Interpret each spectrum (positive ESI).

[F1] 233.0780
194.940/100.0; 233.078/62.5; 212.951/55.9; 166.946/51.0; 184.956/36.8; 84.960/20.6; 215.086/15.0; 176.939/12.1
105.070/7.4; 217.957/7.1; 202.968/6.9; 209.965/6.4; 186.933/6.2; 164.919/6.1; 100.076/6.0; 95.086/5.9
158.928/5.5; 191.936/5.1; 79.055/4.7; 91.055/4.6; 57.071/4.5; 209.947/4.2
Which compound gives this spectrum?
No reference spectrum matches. No confident formula. Fragments with one fitting formula: 105.070 C8H9+, 100.076 C5H10NO+, 95.086 C7H11+. Elutes at 6.8 min.

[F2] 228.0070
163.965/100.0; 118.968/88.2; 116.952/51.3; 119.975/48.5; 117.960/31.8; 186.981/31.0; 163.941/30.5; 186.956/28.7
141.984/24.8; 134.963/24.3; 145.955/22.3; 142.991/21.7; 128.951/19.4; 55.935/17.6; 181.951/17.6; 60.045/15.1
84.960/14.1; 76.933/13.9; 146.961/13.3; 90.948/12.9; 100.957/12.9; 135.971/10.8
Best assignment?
Reads as inorganic or metal-containing ion. Elutes at 6.1 min.

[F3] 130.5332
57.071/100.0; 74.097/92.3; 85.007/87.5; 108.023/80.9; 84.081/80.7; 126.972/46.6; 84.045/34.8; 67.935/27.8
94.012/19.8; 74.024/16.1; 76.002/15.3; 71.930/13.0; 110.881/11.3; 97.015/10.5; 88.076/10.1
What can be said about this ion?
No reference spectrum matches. No confident formula. Elutes at 6.0 min.

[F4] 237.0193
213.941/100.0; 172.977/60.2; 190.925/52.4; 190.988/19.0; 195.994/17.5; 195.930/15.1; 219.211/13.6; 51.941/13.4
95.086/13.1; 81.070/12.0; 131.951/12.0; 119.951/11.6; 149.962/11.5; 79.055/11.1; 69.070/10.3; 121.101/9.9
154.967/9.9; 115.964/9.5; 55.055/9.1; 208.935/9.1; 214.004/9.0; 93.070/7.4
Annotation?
Reads as inorganic or metal-containing ion. Elutes at 5.9 min.

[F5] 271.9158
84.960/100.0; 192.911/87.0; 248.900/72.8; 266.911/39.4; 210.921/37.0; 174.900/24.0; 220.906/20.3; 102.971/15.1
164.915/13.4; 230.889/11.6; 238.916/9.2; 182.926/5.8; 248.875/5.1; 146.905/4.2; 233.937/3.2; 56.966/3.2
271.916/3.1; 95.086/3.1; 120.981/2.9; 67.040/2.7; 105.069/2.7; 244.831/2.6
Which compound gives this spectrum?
Reads as inorganic or metal-containing ion. Elutes at 7.5 min.

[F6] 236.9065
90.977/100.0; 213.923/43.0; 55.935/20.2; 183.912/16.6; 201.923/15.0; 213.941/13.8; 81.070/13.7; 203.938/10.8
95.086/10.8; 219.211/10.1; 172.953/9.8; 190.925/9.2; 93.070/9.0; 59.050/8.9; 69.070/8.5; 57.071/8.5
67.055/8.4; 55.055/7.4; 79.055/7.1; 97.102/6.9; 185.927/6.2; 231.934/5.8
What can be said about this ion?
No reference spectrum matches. No confident formula. Elutes at 7.2 min.

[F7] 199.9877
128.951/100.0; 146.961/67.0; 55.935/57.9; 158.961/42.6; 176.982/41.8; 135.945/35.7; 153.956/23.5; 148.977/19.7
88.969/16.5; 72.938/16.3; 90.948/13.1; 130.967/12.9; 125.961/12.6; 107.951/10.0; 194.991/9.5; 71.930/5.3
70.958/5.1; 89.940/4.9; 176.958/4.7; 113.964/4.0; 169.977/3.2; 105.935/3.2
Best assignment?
Reads as inorganic or metal-containing ion. Elutes at 7.5 min.

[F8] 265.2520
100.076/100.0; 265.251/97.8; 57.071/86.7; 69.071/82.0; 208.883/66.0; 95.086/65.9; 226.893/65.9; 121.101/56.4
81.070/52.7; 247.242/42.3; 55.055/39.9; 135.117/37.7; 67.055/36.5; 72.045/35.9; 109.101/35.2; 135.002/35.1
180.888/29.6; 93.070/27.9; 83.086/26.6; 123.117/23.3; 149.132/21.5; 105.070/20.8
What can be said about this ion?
Composition C18H33O+; not identified further. Elutes at 7.0 min.
Assigned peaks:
- 265.251 C18H33O+ precursor
- 149.132 C11H17+
- 135.117 C10H15+
- 123.117 C9H15+
- 121.101 C9H13+
- 109.101 C8H13+
- 105.070 C8H9+
- 95.086 C7H11+
- 93.070 C7H9+
- 83.086 C6H11+
- 81.070 C6H9+
- 69.071 C5H9+
- 67.055 C5H7+
- 57.071 C4H9+
- 55.055 C4H7+

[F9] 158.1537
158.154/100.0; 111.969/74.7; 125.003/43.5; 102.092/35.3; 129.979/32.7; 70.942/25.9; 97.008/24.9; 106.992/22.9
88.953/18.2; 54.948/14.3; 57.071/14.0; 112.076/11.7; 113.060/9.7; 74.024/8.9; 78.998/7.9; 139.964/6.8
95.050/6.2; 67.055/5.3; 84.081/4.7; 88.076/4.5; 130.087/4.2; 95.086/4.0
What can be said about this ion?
Tentative composition C9H20NO+. The call may need more than this one scan. Some main peaks are unassigned, so the spectrum may be mixed. Elutes at 7.0 min.

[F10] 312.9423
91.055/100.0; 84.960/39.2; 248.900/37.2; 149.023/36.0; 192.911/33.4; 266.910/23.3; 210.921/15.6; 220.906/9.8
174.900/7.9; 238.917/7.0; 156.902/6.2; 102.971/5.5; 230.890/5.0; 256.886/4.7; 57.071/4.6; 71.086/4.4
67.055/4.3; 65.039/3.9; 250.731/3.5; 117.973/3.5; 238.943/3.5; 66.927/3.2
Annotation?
Reads as inorganic or metal-containing ion. Elutes at 6.8 min.

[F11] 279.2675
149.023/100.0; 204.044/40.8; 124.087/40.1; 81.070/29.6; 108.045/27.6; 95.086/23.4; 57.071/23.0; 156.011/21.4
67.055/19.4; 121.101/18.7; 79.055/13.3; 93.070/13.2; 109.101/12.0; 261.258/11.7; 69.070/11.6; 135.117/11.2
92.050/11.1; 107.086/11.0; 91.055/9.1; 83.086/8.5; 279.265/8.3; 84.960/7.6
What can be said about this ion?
Composition C19H35O+; not identified further. Elutes at 6.7 min.

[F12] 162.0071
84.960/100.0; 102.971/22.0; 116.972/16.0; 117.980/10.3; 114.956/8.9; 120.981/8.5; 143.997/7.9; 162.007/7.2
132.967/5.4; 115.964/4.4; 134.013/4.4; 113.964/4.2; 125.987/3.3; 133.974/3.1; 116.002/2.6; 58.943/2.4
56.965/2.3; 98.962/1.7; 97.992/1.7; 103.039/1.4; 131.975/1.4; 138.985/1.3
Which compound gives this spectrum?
Reads as inorganic or metal-containing ion. Elutes at 6.8 min.

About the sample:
Mass spectrometer: Q Exactive Plus
Sample metadata: run type: standard; method: C8 column, positive mode, Q Exactive Plus
Data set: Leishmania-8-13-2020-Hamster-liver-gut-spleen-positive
